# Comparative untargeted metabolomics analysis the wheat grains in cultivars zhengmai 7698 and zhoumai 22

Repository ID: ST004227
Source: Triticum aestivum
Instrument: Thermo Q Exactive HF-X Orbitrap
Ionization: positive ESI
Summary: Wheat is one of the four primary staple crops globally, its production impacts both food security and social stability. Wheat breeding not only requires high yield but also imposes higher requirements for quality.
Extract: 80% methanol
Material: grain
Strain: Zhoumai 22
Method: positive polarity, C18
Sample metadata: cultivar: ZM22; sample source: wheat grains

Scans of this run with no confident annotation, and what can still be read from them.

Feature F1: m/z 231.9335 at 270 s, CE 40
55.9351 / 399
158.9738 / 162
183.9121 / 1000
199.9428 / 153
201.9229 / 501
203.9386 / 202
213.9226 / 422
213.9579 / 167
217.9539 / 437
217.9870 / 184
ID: Reads as inorganic or metal-containing ion. Estimated probability 0.80. The spectrum may be mixed.

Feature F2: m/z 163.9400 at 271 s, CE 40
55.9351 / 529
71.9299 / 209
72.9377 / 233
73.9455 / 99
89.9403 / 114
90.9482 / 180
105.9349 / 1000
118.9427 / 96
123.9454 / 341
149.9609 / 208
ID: Reads as inorganic or metal-containing ion. Estimated probability 0.80. The spectrum may be mixed.

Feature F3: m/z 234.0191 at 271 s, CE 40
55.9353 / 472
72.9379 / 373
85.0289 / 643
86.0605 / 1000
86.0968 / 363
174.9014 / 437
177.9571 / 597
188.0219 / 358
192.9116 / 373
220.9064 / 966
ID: Reads as inorganic or metal-containing ion. Estimated probability 0.80. The spectrum may be mixed.
